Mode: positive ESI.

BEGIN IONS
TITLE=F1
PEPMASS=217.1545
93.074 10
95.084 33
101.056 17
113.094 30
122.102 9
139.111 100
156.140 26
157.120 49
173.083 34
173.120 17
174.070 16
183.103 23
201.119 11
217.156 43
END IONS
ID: Best ion formula, uncertain: C10H21N2O3+. Retention time: 2.9 min.

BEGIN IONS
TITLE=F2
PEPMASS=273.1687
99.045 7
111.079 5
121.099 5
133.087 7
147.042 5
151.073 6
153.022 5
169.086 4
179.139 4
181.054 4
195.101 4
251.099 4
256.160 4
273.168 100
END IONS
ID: Best ion formula, uncertain: C12H26NaO5+. Another ion of the same compound would help confirm this. Retention time: 2.9 min.

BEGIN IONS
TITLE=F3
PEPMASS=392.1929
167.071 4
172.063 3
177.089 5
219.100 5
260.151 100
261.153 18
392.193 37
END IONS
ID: Likely magnesium adduct ion: MgC16H33N2O5Cl+. Retention time: 3.0 min.

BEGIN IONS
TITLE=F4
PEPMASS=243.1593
85.066 29 C5H9O+
99.040 18
125.060 25 C7H9O2+
125.095 100
133.102 25 C10H13+
135.083 21
143.108 77 C8H15O2+
167.067 17
179.113 22
183.102 33 C10H15O3+
207.140 41
225.147 40 C13H21O3+
227.129 20 C12H19O4+
243.160 63 C13H23O4+ precursor
END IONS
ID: Best ion formula, uncertain: C13H23O4+. Retention time: 2.9 min.

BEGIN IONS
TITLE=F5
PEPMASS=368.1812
135.116 4
157.120 4
173.128 6 C8H17N2O2+
181.053 4
218.129 43 C12H16N3O+
219.136 5
236.140 100 C12H18N3O2+
237.143 12
349.164 4
349.202 10
349.258 4
351.217 4
366.137 4
368.180 16 C17H26N3O6+ precursor
END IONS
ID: C17H26N3O6+; most likely C17H25N3O6 as [M+H]+. No structure assigned. Likely class: Pyrimidine nucleosides. Retention time: 3.0 min.
Candidates for C17H25N3O6 [M+H]+, with the chance of each: CCCCCC(O)c1cnc2ccn(C3OC(CO)C(O)C3O)c(=O)n12 (in silico): 15%; something else: 85%

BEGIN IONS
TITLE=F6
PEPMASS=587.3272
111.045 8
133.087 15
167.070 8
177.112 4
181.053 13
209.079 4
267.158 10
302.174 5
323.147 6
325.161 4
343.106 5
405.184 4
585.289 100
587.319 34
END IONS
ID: Best ion formula, uncertain: C26H51O14+. Another ion of the same compound would help confirm this. Some main peaks are unassigned, so the spectrum may be mixed. Retention time: 3.0 min.

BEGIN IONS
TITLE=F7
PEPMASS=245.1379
97.104 2
107.083 2
125.095 9 C8H13O+
153.090 2 C9H13O2+
171.103 5 C9H15O3+
189.112 15 C9H17O4+
190.114 2
198.185 4
211.134 1
227.128 20 C12H19O4+
227.166 1
228.129 4
229.140 1
245.138 100 C12H21O5+ precursor
END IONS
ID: The ion is C12H21O5+. Retention time: 3.1 min.

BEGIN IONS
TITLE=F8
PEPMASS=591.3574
89.060 12 C4H9O2+ (piece *CCOCCO)
133.086 45 C6H13O3+ (piece *CCOCCOCCO)
175.097 4 C8H15O4+
177.111 28 C8H17O4+ (piece *CCOCCOCCOCCO)
178.115 3
197.081 4 C10H13O4+
219.122 3 C10H19O5+
221.138 9 C10H21O5+ (piece *CCOCCOCCOCCOCCO)
265.164 5 C12H25O6+ (piece *CCOCCOCCOCCOCCOCCO)
267.158 6 C15H23O4+
309.189 5 C14H29O7+ (piece *CCOCCOCCOCCOCCOCCOCCO)
327.199 4 C14H31O8+ (piece *OCCOCCOCCOCCOCCOCCOCCO)
547.330 6 C24H51O13+
591.357 100 C26H55O14+ precursor
END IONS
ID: [M+H]+ of C26H54O14, probably HO-PEG13-OH, OCCOCCOCCOCCOCCOCCOCCOCCOCCOCCOCCOCCOCCO. Retention time: 3.1 min.
Candidates for C26H54O14 [M+H]+, with the chance of each: HO-PEG13-OH, OCCOCCOCCOCCOCCOCCOCCOCCOCCOCCOCCOCCOCCO: 89%; something else: 11%

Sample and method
Study organism: Homo sapiens
Instrument: maXis
Preparation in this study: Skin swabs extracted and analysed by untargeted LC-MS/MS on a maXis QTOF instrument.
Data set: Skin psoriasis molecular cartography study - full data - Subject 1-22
Tags: Skin, Psoriasis
